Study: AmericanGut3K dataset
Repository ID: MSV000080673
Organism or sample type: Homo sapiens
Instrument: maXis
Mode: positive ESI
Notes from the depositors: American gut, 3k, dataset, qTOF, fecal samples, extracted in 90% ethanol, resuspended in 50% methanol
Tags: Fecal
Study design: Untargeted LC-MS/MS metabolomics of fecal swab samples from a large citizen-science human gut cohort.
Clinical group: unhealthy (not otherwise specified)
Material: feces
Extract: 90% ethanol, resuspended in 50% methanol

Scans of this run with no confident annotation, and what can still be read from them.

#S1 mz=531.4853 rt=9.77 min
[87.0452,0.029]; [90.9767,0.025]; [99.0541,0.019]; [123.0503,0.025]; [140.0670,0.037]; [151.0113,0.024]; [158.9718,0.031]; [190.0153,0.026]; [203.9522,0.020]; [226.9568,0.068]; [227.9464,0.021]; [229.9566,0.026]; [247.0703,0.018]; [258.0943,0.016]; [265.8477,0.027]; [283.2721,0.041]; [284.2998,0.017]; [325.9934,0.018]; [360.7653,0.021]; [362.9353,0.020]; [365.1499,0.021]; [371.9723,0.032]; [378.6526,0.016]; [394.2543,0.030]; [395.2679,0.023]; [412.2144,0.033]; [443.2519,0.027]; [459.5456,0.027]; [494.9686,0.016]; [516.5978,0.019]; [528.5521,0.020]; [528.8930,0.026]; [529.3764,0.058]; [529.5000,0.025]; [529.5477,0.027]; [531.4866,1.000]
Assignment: Ion formula probably C32H64N2NaO2+. This ion alone may not settle the call.

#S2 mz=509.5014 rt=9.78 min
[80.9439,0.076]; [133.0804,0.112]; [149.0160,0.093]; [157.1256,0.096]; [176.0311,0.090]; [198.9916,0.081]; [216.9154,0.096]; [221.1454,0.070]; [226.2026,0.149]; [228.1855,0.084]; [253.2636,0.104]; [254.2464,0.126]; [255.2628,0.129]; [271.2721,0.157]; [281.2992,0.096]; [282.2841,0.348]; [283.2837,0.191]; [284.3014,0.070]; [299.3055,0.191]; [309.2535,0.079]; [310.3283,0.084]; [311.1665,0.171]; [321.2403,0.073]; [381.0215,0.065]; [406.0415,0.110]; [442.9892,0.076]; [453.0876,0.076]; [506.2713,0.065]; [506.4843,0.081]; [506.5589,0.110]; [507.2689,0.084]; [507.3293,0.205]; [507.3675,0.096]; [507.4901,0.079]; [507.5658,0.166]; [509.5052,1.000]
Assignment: Ion formula probably C32H65N2O2+. A better scan would help confirm this.

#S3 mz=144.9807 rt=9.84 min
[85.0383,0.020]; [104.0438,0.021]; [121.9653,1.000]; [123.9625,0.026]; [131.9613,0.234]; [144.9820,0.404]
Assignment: Likely inorganic or metal-containing ion.

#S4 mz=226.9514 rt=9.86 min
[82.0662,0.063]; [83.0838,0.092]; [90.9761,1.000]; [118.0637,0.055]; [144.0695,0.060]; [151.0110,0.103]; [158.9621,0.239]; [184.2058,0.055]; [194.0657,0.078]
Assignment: Probably not a sample metabolite as such: salt cluster ion, C3HO4F3Na3+.

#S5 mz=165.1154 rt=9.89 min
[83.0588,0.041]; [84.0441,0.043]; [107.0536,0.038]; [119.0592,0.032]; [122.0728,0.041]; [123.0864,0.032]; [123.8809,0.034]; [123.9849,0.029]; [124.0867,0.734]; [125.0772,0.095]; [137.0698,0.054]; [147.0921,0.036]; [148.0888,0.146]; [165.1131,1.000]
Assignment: Precursor loses NH3 to 148.0888.

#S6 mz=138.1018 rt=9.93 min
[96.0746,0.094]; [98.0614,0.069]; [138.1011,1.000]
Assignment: Ion formula probably C7H12N3+. A better scan would help confirm this.

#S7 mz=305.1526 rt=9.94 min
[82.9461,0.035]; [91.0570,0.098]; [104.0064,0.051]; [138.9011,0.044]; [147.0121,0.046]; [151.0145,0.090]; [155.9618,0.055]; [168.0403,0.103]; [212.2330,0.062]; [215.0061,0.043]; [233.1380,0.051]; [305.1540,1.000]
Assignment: Ion formula probably C16H22ClN4+. A better scan would help confirm this.

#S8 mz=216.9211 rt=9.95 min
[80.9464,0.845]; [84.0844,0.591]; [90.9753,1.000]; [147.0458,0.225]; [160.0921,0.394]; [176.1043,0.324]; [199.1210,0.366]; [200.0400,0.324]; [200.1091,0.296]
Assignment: Probably not a sample metabolite as such: salt cluster ion, C2H2O4ClNa4+. A better scan would help confirm this.

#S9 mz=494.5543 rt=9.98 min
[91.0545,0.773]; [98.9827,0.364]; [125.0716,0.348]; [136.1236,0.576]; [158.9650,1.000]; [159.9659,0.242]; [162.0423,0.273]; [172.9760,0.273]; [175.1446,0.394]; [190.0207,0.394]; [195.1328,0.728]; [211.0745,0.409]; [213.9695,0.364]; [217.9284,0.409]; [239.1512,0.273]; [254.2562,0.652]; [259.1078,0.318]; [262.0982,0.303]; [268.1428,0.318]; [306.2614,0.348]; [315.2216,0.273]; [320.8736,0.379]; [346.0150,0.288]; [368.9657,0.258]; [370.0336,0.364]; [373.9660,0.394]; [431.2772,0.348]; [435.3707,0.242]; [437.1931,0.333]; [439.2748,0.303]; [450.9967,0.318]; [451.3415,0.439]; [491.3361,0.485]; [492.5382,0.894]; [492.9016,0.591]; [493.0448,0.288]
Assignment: Fragments with one fitting formula: 125.0716 C6H9N2O+, 91.0545 C7H7+. Possible markers: 91.0545 (benzyl or tropylium).

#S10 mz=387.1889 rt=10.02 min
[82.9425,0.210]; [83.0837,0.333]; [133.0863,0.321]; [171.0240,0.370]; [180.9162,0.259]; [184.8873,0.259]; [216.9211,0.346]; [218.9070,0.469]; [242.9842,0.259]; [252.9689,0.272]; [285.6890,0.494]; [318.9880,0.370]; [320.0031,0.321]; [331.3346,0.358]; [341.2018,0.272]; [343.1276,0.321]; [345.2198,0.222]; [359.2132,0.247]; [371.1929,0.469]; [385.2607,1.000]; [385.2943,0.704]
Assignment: Ion formula probably C21H27N2O5+. A better scan would help confirm this.

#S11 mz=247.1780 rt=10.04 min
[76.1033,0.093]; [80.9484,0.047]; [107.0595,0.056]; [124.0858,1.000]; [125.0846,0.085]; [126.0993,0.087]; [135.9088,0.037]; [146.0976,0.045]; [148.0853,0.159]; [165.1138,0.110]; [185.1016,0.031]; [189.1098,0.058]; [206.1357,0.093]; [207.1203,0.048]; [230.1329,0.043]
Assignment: Fragments with one fitting formula: 107.0595 C6H7N2+.

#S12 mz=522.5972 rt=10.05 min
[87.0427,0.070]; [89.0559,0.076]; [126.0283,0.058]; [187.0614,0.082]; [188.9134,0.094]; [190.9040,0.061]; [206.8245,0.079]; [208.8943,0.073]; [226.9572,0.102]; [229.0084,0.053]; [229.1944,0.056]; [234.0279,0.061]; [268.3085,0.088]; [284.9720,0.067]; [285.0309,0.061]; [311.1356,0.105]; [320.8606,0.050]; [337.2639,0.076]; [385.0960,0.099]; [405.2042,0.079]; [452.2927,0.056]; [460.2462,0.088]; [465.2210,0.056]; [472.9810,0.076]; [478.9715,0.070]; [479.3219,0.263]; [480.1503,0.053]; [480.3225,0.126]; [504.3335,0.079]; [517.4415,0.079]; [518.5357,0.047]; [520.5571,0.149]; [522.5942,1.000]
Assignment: Ion formula probably C36H76N+.

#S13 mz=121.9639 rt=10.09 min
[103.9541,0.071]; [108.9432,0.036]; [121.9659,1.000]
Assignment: Likely inorganic or metal-containing ion.

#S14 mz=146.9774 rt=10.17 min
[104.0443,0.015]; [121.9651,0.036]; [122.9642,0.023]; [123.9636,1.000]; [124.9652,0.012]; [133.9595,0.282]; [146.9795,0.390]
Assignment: Likely inorganic or metal-containing ion.

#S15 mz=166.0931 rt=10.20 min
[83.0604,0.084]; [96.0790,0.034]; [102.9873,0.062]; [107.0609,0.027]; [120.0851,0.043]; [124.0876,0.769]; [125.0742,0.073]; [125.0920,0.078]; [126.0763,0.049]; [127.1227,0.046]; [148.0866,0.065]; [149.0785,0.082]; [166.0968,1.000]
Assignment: Fragments with one fitting formula: 83.0604 C4H7N2+.

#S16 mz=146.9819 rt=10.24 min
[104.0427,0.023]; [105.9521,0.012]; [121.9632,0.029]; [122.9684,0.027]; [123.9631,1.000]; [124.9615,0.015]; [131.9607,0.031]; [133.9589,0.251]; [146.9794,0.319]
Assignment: Likely inorganic or metal-containing ion.
